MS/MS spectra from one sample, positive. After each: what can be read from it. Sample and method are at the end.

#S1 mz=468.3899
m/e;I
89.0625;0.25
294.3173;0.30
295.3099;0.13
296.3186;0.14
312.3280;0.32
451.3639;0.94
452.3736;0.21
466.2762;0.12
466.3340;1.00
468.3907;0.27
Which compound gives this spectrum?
Best ion formula, uncertain: C24H54NO7+. This spectrum alone may not be enough to confirm it. RT = 9.3 min

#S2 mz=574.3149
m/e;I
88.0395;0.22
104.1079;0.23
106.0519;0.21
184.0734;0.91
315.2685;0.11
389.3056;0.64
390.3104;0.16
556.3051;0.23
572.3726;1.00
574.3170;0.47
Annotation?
Composition C28H49NO9P+; not identified further. Class: Glycerophospholipids. (p = 1.00). RT = 8.5 min.
Annotated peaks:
- 574.3170: precursor
- 556.3051: C28H47NO8P+ (loss of H2O)
- 389.3056: C25H41O3+
- 315.2685: C22H35O+
- 184.0734: C5H15NO4P+
- 104.1079: C5H14NO+
- 88.0395: C3H6NO2+

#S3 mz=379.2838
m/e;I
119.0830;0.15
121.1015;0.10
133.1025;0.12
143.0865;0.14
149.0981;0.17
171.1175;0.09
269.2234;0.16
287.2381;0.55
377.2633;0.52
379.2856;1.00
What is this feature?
Best ion formula, uncertain: C23H39O4+. This scan alone may not settle the call. RT = 9.6 min

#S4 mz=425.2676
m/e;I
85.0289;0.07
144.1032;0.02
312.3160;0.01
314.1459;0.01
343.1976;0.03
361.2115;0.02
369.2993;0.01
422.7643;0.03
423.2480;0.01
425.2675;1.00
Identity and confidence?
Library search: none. No confident formula. Low-mass fragments fit 144.1032 C7H14NO2+, 85.0289 C4H5O2+. RT = 9.5 min

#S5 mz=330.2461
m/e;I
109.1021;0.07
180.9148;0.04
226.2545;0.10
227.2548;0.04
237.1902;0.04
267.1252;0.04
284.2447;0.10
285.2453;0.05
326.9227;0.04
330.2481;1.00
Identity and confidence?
Best ion formula, uncertain: C18H36NO2S+. This scan alone may not settle the call. RT = 8.7 min

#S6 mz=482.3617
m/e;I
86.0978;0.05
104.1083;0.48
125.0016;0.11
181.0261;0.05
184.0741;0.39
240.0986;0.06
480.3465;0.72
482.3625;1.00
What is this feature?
Composition C24H53NO6P+; not identified further. Class: Glycerophospholipids. (p = 1.00). RT = 8.4 min.
Annotated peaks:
- 482.3625: precursor
- 184.0741: C5H15NO4P+
- 181.0261: C5H10O5P+
- 104.1083: C5H14NO+
- 86.0978: C5H12N+

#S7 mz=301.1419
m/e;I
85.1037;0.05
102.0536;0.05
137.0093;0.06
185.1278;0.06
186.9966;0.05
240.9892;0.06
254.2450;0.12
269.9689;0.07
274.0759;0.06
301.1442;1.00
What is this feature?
Composition C16H22NaO4+; not identified further. This ion alone may not settle the call. RT = 8.7 min

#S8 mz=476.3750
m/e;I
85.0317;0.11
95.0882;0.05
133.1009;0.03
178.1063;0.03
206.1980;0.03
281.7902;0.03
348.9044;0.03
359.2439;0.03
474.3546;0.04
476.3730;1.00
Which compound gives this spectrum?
Best ion formula, uncertain: C29H50NO4+. RT = 8.9 min

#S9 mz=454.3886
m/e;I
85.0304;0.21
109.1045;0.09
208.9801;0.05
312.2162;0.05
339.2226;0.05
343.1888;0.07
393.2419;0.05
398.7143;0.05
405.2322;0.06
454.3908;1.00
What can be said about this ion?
Best ion formula, uncertain: C27H52NO4+. This scan alone may not settle the call. RT = 9.5 min

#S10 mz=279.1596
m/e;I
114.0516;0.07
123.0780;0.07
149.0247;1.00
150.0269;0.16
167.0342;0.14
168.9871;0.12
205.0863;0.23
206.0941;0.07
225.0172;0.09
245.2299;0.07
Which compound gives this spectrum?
Ion C16H23O4+, likely [M+H]+ of C16H22O4; structure open. Class: Benzene and substituted derivatives. This scan alone may not settle the call. (p = 0.91). RT = 8.7 min.
Annotated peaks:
- 205.0863: C12H13O3+ (loss of C4H10O)
- 167.0342: C8H7O4+
- 149.0247: C8H5O3+
Structure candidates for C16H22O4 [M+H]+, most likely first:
- Dibutyl phthalate, CCCCOC(=O)c1ccccc1C(=O)OCCCC: 0.20
- Diisobutyl phthalate, CC(C)COC(=O)c1ccccc1C(=O)OCC(C)C: 0.04
- something else: 0.76

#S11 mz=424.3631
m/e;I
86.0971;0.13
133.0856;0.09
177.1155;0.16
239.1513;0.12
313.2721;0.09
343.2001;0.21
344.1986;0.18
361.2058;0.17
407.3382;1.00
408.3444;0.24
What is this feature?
[M+NH4]+ of C22H46O6; probably Laureth-5, CCCCCCCCCCCCOCCOCCOCCOCCOCCO or a near isomer. (p = 0.82). RT = 9.3 min.
Annotated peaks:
- 407.3382: C22H47O6+ (loss of NH3)
- 239.1513: C10H23O6+
Structure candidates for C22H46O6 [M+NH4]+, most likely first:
- Laureth-5, CCCCCCCCCCCCOCCOCCOCCOCCOCCO: 0.82
- something else: 0.18

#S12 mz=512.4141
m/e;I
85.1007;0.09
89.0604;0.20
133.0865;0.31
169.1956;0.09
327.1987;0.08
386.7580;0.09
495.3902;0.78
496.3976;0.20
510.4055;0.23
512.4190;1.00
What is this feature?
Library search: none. No confident formula. Precursor loses NH3 to 495.3902. Low-mass fragments fit 169.1956 C12H25+, 89.0604 C4H9O2+, 85.1007 C6H13+. Commonly read as 89.0604 (polyethylene glycol unit), though other structures fit. RT = 9.2 min

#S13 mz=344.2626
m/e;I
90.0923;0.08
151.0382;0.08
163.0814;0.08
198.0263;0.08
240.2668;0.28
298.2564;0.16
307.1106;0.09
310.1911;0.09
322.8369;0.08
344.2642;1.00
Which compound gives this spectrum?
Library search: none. No confident formula. Precursor loses CH2O2 to 298.2564. Low-mass fragments fit 90.0923 C4H12NO+. RT = 9.4 min

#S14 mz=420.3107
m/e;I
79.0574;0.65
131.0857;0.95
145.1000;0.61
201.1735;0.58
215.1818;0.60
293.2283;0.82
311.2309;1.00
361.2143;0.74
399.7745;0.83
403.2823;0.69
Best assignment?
Best ion formula, uncertain: C25H42NO4+. Some main peaks are unassigned, so the spectrum may be mixed. RT = 9.5 min

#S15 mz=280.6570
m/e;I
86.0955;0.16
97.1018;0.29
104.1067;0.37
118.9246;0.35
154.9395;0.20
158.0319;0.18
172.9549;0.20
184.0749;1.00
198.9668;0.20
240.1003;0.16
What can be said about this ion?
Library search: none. No confident formula. RT = 8.5 min

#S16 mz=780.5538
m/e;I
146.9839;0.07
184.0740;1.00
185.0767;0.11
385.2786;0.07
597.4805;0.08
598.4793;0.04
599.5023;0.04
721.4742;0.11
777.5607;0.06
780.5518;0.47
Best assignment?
Best ion formula, uncertain: C42H80NNaO8P+. Class: Glycerophospholipids. (p = 0.62). RT = 9.7 min.
Annotated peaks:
- 780.5518: precursor
- 146.9839: C4H4O4P+

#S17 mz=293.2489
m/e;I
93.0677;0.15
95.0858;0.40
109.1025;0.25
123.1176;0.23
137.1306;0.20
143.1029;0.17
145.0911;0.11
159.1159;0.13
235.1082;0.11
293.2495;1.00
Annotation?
Composition C19H33O2+; not identified further. RT = 9.4 min

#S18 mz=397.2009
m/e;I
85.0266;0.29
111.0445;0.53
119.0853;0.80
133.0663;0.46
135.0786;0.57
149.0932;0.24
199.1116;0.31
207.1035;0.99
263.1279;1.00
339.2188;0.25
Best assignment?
Best ion formula, uncertain: C24H29O5+. (p = 0.57). RT = 8.8 min.
Annotated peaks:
- 263.1279: C15H19O4+
- 207.1035: C12H15O3+
- 199.1116: C14H15O+
- 133.0663: C9H9O+
- 119.0853: C9H11+
- 111.0445: C6H7O2+

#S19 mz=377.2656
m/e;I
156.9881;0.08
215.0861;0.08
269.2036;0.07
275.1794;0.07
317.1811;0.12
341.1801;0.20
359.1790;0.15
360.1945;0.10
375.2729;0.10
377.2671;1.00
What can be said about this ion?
Composition C21H38NaO4+; not identified further. This ion alone may not settle the call. RT = 9.7 min

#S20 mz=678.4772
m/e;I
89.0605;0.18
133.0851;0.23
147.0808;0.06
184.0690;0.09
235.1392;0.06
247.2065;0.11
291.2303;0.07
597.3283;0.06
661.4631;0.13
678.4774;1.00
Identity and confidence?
Best ion formula, uncertain: C35H68NO11+. RT = 8.9 min

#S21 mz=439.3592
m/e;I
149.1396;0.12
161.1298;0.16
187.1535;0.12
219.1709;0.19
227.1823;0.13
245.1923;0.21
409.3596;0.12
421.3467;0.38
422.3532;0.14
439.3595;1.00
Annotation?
Best ion formula, uncertain: C30H47O2+. RT = 9.4 min

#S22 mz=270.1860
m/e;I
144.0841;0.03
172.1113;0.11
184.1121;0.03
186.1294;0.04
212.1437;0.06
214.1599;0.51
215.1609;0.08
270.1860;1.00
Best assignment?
Ion C18H24NO+, likely [M+H]+ of C18H23NO; structure open. This scan alone may not settle the call. (p = 0.90). RT = 8.9 min.
Annotated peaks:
- 270.1860: precursor
- 214.1599: C15H20N+ (loss of C3H4O)
- 212.1437: C15H18N+ (loss of C3H6O)
- 186.1294: C13H16N+ (loss of C5H8O)
- 184.1121: C13H14N+ (loss of C5H10O)

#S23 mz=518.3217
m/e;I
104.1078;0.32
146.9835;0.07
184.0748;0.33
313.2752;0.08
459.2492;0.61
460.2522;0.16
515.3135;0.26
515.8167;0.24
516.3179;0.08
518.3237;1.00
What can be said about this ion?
Likely the lipid LPC 16:0 (C24H50NO7P, [M+Na]+). (p = 0.88). RT = 8.3 min.
Annotated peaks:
- 518.3237: precursor
- 459.2492: C21H41NaO7P+ (loss of C3H9N)
- 313.2752: C19H37O3+
- 104.1078: C5H14NO+

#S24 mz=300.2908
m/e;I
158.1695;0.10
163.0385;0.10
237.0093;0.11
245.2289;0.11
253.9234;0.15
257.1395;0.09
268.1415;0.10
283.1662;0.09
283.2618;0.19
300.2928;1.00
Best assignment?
Composition C18H38NO2+; not identified further. RT = 9.5 min

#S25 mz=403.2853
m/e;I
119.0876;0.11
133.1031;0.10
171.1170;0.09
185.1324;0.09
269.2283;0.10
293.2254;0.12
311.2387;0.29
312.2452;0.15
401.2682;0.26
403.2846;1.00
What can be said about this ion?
Best ion formula, uncertain: C25H39O4+. RT = 9.5 min

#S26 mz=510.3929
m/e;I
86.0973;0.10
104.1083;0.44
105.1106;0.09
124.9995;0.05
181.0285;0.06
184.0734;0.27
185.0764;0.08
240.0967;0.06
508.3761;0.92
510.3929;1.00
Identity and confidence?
Composition C26H57NO6P+; not identified further. RT = 9.3 min

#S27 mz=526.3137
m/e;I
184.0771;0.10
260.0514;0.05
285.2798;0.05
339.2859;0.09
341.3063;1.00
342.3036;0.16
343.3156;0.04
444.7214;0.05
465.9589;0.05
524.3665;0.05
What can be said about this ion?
Likely the lipid LPS 18:0 (C24H48NO9P, [M+H]+). (p = 0.74). RT = 8.8 min.
Annotated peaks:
- 342.3036: C20H40NO3+
- 341.3063: C21H41O3+
- 285.2798: C18H37O2+
- 184.0771: C12H10NO+

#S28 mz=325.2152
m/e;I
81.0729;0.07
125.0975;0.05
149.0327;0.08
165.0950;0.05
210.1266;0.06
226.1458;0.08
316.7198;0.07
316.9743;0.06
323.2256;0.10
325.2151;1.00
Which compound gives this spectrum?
Composition C20H30NaO2+; not identified further. This ion alone may not settle the call. RT = 9.6 min

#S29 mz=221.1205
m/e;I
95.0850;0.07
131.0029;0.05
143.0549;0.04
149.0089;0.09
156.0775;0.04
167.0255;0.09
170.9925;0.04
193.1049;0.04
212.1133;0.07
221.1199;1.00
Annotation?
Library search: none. No confident formula. RT = 9.5 min

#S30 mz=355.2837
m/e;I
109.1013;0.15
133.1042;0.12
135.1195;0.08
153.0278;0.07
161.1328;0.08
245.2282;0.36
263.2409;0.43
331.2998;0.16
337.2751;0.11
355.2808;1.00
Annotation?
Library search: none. No confident formula. Precursor loses H2O to 337.2751. Low-mass fragments fit 109.1013 C8H13+. RT = 9.6 min

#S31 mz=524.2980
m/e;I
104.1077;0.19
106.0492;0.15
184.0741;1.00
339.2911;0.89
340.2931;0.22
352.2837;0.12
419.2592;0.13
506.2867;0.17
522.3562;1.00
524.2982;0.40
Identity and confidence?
Composition C24H47NO9P+; not identified further. Class: Glycerophospholipids. (p = 1.00). RT = 8.4 min.
Annotated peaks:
- 524.2982: precursor
- 506.2867: C24H45NO8P+ (loss of H2O)
- 419.2592: C21H40O6P+
- 339.2911: C21H39O3+
- 184.0741: C5H15NO4P+
- 104.1077: C5H14NO+

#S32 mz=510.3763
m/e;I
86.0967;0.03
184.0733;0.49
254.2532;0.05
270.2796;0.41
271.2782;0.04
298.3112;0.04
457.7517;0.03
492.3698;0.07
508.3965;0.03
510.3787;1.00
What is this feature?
Best ion formula, uncertain: C26H57NO4PS+. (p = 0.55). RT = 8.5 min.
Annotated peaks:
- 510.3787: precursor
- 298.3112: C19H40NO+
- 270.2796: C17H36NO+
- 184.0733: C5H15NO4P+
- 86.0967: C5H12N+

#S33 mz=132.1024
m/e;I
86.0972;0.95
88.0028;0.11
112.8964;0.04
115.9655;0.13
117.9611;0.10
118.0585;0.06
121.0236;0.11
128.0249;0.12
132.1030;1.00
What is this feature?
Tentatively Leucine, CC(C)CC(N)C(=O)O or a related isomer (C6H13NO2, [M+H]+). Class: Carboxylic acids and derivatives. (p = 0.50). RT = 9.1 min.
Annotated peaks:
- 132.1030: precursor
- 86.0972: C5H12N+ (loss of CH2O2)
Structure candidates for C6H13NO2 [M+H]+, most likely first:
- Leucine, CC(C)CC(N)C(=O)O: 0.50
- Isoleucine, CCC(C)C(N)C(=O)O: 0.07
- something else: 0.43

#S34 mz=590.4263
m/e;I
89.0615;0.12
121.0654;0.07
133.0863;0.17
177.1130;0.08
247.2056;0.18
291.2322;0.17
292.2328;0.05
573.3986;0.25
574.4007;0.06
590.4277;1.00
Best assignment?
Ion C31H60NO9+, likely [M+NH4]+ of C31H56O9; structure open. (p = 0.75). RT = 9.0 min.
Annotated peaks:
- 590.4277: precursor
- 573.3986: C31H57O9+ (loss of NH3)
- 291.2322: C19H31O2+
- 247.2056: C17H27O+
- 121.0654: C8H9O+
Structure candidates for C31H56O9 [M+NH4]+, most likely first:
- CCCCCCC(C)(C)c1ccc(OCCOCCOCCOCCOCCOCCOCCOCCO)cc1: 0.19
- CCCCCCCCCc1ccc(OCCOCCOCCOCCOCCOCCOCCOCCO)cc1: 0.18
- something else: 0.63

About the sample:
Species: Mus musculus
Instrument: maXis
Treatment: control with PIC
Material: placenta
Study: CalTech murine model autism study
